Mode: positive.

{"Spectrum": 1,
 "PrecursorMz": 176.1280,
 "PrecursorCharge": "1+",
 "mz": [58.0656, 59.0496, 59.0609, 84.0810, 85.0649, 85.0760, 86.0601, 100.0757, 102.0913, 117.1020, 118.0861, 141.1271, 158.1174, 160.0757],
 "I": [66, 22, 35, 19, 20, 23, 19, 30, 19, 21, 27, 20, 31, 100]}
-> Composition C8H18NO3+; not identified further. Estimated probability 0.99. RT 0.5 min.
Assigned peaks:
- 58.0656 C3H8N+ (loss of C5H10O3)
- 59.0496 C3H7O+ (loss of C5H11NO2)
- 84.0810 C5H10N+ (loss of C3H8O3)
- 85.0649 C5H9O+ (loss of C3H9NO2)
- 86.0601 C4H8NO+ (loss of C4H10O2)
- 100.0757 C5H10NO+ (loss of C3H8O2)
- 102.0913 C5H12NO+ (loss of C3H6O2)
- 118.0861 C5H12NO2+ (loss of C3H6O)
- 158.1174 C8H16NO2+ (loss of H2O)

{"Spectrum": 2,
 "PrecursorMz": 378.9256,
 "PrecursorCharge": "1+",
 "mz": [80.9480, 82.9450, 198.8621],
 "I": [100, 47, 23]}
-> Likely inorganic or metal-containing ion. Estimated probability 0.80. RT 0.3 min.

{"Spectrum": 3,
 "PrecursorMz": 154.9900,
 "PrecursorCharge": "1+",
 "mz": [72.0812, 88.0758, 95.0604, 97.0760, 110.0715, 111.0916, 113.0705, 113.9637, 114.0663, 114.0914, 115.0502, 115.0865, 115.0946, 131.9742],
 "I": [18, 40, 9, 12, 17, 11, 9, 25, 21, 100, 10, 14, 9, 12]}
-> Likely iron adduct ion: FeC4H7N2O+. A better scan would help confirm this. Estimated probability 0.90. RT 0.5 min.

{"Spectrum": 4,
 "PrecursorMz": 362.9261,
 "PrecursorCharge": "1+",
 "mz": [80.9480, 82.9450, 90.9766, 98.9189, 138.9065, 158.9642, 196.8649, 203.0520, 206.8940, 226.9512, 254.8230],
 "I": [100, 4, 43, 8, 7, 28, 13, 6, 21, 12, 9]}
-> Likely salt cluster ion: C5H5O10Na6+. A better scan would help confirm this. Estimated probability 0.92. RT 0.3 min.

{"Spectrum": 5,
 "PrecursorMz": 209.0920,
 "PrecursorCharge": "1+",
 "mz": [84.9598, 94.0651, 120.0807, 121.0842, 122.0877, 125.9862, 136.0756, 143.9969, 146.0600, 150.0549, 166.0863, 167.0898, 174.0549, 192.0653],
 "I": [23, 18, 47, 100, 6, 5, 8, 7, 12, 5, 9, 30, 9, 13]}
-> Best structure, with high confidence: Kynurenine, Nc1ccccc1C(=O)CC(N)C(=O)O (C10H12N2O3, [M+H]+). Much of the strong signal is not assigned to this ion. RT 0.5 min.

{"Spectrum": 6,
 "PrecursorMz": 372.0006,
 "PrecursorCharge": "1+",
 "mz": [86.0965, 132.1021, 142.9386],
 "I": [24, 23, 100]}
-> Low-mass fragments fit 132.1021 C6H14NO2+, 86.0965 C5H12N+. RT 0.4 min.

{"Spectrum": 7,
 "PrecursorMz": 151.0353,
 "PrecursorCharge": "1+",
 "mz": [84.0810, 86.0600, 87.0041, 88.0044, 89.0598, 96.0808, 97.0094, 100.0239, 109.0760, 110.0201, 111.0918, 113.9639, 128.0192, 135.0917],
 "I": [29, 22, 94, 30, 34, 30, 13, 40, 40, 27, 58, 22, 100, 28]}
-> Likely magnesium adduct ion: MgC5H7N2O2+. A better scan would help confirm this. Estimated probability 0.77. RT 0.2 min.

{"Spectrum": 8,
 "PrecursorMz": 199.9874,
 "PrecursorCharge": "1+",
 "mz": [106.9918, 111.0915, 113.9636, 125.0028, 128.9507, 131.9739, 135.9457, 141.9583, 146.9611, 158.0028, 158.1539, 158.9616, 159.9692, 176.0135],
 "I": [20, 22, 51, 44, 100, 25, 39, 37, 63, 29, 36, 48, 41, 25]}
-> Likely inorganic or metal-containing ion. Estimated probability 0.80. RT 0.1 min.

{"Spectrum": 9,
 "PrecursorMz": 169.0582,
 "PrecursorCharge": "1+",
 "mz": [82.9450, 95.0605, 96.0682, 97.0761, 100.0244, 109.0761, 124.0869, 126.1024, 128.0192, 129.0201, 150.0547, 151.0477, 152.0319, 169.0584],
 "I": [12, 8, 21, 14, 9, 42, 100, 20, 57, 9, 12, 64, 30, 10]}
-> Composition C5H10N2NaO3+; not identified further. RT 0.3 min.

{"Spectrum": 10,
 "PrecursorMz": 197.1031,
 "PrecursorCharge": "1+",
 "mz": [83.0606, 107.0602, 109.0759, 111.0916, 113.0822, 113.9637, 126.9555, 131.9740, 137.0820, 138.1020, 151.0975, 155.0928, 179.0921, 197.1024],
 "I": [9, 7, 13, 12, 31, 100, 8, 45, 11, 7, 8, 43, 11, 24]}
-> Ion formula probably C8H13N4O2+. This ion alone may not settle the call. Much of the strong signal is not assigned to this ion. RT 0.1 min.

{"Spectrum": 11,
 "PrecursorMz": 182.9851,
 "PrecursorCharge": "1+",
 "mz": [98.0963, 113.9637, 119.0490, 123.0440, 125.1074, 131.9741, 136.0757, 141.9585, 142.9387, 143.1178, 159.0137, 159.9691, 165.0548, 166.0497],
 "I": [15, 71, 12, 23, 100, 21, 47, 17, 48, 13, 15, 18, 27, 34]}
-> Likely inorganic or metal-containing ion. A better scan would help confirm this. Estimated probability 0.78. RT 0.4 min.

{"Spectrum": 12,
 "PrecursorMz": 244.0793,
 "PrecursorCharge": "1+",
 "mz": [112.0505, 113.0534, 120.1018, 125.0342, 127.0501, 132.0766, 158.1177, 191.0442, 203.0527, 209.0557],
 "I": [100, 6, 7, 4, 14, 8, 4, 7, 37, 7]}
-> Low-mass fragments fit 127.0501 C5H7N2O2+, 120.1018 C5H14NO2+, 112.0505 C4H6N3O+. RT 0.3 min.

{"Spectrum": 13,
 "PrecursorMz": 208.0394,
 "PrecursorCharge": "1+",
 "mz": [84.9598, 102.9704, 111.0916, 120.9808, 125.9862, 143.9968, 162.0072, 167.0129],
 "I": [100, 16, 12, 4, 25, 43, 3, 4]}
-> Likely calcium adduct ion: CaC7H10N3O2+. Estimated probability 0.60. RT 0.1 min.

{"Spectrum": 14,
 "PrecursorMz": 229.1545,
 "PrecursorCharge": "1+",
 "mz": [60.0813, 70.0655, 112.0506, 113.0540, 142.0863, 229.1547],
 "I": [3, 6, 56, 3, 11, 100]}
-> Ion formula probably C11H21N2O3+. RT 0.4 min.

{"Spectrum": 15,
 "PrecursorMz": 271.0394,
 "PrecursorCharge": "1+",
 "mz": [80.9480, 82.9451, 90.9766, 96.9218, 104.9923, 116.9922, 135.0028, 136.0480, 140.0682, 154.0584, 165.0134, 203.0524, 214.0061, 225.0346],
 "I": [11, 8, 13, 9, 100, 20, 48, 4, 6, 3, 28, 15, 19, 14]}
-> Losses from the precursor: CH2O2 to 225.0346, C6H12O6 to 90.9766. RT 0.3 min.

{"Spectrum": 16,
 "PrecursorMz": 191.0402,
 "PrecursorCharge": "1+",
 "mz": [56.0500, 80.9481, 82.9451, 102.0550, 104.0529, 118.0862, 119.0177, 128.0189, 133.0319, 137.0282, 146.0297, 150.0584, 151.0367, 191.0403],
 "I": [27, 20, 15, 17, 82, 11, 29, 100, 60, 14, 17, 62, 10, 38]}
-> Unassigned. RT 0.3 min.

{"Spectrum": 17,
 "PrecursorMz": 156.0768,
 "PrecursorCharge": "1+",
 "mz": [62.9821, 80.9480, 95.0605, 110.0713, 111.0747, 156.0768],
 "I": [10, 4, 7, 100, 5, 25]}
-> [M+H]+ of C6H9N3O2, probably histidine, NC(Cc1c[nH]cn1)C(=O)O. Class: Carboxylic acids and derivatives. Estimated probability 0.89. RT 0.2 min.
Assigned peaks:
- 95.0605 C5H7N2+ (loss of CH3NO2)
- 110.0713 C5H8N3+ histidine immonium
- 156.0768 C6H10N3O2+ precursor
Chance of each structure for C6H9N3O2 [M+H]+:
- histidine, NC(Cc1c[nH]cn1)C(=O)O (89%)
- none of these (11%)

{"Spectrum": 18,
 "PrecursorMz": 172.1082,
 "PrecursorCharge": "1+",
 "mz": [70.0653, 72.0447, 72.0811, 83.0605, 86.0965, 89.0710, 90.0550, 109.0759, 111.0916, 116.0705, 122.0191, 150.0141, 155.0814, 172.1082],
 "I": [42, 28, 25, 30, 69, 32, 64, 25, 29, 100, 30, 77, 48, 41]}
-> Ion formula probably C7H14N3O2+. Estimated probability 0.73. RT 0.1 min.
Assigned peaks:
- 70.0653 C4H8N+ (loss of C3H6N2O2)
- 72.0447 C3H6NO+ (loss of C4H8N2O)
- 72.0811 C4H10N+ (loss of C3H4N2O2)
- 83.0605 C4H7N2+ (loss of C3H7NO2)
- 86.0965 C5H12N+ (loss of C2H2N2O2)
- 89.0710 C3H9N2O+ (loss of C4H5NO)
- 90.0550 C3H8NO2+ (loss of C4H6N2)
- 109.0759 C6H9N2+ (loss of CH5NO2)
- 111.0916 C6H11N2+ (loss of CH3NO2)
- 116.0705 C5H10NO2+ (loss of C2H4N2)
- 155.0814 C7H11N2O2+ (loss of NH3)
- 172.1082 C7H14N3O2+ precursor

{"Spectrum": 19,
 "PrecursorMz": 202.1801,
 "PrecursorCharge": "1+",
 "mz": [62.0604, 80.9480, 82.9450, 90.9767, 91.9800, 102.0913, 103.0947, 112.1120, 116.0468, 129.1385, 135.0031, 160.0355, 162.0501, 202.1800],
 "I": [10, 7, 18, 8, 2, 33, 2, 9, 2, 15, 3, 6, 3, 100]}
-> C11H24NO2+; most likely C11H23NO2 as [M+H]+. No structure assigned. RT 0.3 min.

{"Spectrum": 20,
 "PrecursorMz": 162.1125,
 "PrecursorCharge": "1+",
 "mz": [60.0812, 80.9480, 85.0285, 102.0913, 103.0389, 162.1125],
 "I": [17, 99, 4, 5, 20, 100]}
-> Composition C7H16NO3+; not identified further. RT 0.3 min.

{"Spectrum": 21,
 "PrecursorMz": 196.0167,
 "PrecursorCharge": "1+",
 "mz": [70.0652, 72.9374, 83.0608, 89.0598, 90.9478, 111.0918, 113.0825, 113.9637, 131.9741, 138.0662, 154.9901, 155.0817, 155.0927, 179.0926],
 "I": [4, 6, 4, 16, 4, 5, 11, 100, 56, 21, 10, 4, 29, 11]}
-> Likely iron adduct ion: FeC6H10N3O+. Estimated probability 0.50. RT 0.2 min.

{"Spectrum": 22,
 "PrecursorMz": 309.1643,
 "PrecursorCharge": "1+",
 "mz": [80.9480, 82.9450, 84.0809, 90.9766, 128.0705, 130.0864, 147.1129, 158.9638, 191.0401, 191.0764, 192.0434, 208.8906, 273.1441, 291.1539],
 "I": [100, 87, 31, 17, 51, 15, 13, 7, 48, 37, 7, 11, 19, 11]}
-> Losses from the precursor: H2O to 291.1539, 2 H2O to 273.1441. Low-mass fragments fit 147.1129 C6H15N2O2+, 130.0864 C6H12NO2+, 128.0705 C6H10NO2+, 84.0809 C5H10N+. RT 0.3 min.

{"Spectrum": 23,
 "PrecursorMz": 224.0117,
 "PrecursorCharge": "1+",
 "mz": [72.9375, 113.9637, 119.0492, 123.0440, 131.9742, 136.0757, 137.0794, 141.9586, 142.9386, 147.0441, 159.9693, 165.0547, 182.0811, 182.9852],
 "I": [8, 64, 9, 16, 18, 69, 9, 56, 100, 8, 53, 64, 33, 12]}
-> Likely inorganic or metal-containing ion. Estimated probability 0.80. RT 0.4 min.

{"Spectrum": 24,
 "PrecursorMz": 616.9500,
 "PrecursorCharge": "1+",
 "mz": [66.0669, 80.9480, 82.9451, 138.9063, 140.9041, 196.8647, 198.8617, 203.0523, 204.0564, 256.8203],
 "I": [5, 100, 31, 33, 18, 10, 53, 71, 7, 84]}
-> Likely inorganic or metal-containing ion. Estimated probability 0.80. RT 0.3 min.

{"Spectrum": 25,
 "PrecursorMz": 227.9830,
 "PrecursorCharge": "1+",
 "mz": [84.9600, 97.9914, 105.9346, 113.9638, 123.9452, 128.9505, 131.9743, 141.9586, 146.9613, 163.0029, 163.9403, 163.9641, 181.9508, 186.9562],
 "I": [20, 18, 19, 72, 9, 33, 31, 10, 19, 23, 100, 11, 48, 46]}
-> Likely inorganic or metal-containing ion. Estimated probability 0.80. RT 0.1 min.

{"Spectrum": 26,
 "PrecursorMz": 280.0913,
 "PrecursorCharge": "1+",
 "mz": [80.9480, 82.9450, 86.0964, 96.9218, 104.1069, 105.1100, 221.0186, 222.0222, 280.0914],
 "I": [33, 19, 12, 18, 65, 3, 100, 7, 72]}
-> [M+Na]+ of C8H20NO6P, probably Glycero-3-phosphocholine, C[N+](C)(C)CCOP(=O)([O-])OCC(O)CO. Class: Glycerophospholipids. Estimated probability 0.85. RT 0.3 min.
Assigned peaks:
- 86.0964 C5H12N+ (loss of C3H8NaO6P)
- 104.1069 C5H14NO+ choline
- 221.0186 C5H11NaO6P+ (piece *CCOP(=O)([O-])OCC(O)CO)
- 280.0914 C8H20NNaO6P+ precursor
Chance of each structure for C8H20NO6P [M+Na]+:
- Glycero-3-phosphocholine, C[N+](C)(C)CCOP(=O)([O-])OCC(O)CO (85%)
- beta-glycerylphosphocholine, C[N+](C)(C)CCOP(=O)([O-])OC(CO)CO (3%)
- none of these (12%)

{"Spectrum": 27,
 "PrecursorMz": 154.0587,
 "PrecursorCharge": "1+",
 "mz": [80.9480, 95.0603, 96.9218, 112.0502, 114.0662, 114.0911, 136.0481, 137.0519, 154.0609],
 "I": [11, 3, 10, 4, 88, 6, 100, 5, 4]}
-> Ion formula probably C4H9N3NaO2+. This spectrum alone may not be enough to confirm it. Estimated probability 0.82. RT 0.3 min.
Assigned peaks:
- 114.0662 C4H8N3O+ (loss of HNaO)
- 136.0481 C4H7N3NaO+ (loss of H2O)
Chance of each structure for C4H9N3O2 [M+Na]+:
- Creatine, CN(CC(=O)O)C(=N)N (16%)
- 2-carbamimidamidopropanoic acid, CC(NC(=N)N)C(=O)O (4%)
- none of these (80%)

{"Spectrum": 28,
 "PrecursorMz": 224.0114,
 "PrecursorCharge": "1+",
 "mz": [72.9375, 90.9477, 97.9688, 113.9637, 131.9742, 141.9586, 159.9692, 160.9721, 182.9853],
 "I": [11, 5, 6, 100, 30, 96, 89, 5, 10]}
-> Likely inorganic or metal-containing ion. Estimated probability 0.80. RT 0.1 min.

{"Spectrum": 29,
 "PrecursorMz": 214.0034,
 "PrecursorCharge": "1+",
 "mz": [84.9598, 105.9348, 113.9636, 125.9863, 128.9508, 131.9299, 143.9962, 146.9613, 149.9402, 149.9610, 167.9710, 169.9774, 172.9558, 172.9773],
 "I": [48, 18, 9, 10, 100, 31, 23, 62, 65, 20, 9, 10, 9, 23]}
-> Likely inorganic or metal-containing ion. Estimated probability 0.80. RT 0.5 min.

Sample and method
Source: Rattus norvegicus
Mass spectrometer: Q Exactive
Preparation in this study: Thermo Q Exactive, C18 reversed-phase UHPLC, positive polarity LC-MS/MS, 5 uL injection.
Method: C18 RP-UHPLC, Q Exactive, positive mode
Material: plasma
Keywords: Urine, Plasma, metabolomics
